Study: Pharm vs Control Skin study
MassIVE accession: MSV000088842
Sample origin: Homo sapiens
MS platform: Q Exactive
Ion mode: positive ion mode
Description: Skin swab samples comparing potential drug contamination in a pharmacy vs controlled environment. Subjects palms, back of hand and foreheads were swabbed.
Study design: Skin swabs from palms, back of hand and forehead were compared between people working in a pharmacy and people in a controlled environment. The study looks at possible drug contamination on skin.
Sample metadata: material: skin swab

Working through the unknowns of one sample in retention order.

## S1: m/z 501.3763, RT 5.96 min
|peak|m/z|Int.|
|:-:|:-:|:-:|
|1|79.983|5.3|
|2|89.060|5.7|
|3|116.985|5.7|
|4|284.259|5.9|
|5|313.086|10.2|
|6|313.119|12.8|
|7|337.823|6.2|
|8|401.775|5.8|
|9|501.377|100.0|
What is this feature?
Composition C26H54NaO7+; not identified further. Another ion of the same compound would help confirm this.

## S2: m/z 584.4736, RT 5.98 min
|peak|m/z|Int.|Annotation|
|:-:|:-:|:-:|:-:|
|1|57.070|23.1|C4H9+|
|2|69.070|4.7|C5H9+|
|3|71.086|24.7|C5H11+|
|4|73.065|8.6|C4H9O+|
|5|83.086|5.5|C6H11+|
|6|85.101|17.6|C6H13+|
|7|87.044|5.0|C4H7O2+|
|8|89.060|100.0|C4H9O2+|
|9|97.101|4.4|C7H13+|
|10|117.091|6.4|C6H13O2+|
|11|133.086|43.5|C6H13O3+|
|12|177.113|11.6|C8H17O4+|
|13|285.279|6.0|C18H37O2+|
|14|313.088|7.5||
Which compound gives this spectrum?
[M+NH4]+ of C30H62O9; a weak lead is CCCCCCCCCCCCCCOCCOCCOCCOCCOCCOCCOCCOCCO or something close to it. Likely class: Organooxygen compounds. (p = 0.53).
Candidates for C30H62O9 [M+NH4]+, with the chance of each: CCCCCCCCCCCCCCOCCOCCOCCOCCOCCOCCOCCOCCO (0.44) | not listed (0.56)

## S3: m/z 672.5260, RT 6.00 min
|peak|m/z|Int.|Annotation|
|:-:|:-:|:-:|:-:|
|1|57.071|23.7|C4H9+|
|2|69.916|4.8||
|3|71.086|21.7|C5H11+|
|4|73.065|7.2|C4H9O+|
|5|85.101|15.2|C6H13+|
|6|89.060|100.0|C4H9O2+|
|7|91.889|4.9||
|8|91.894|11.3||
|9|114.016|4.5||
|10|133.086|44.2|C6H13O3+|
|11|177.113|11.9|C8H17O4+|
|12|193.916|4.7||
|13|487.190|4.9||
|14|507.325|5.1||
Identity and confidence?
[M+NH4]+ of C34H70O11; a weak lead is CCCCCCCCCCCCCCOCCOCCOCCOCCOCCOCCOCCOCCOCCOCCO or something close to it. Likely class: Organooxygen compounds. (p = 0.58).
Candidates for C34H70O11 [M+NH4]+, with the chance of each: CCCCCCCCCCCCCCOCCOCCOCCOCCOCCOCCOCCOCCOCCOCCO (0.58) | not listed (0.42)
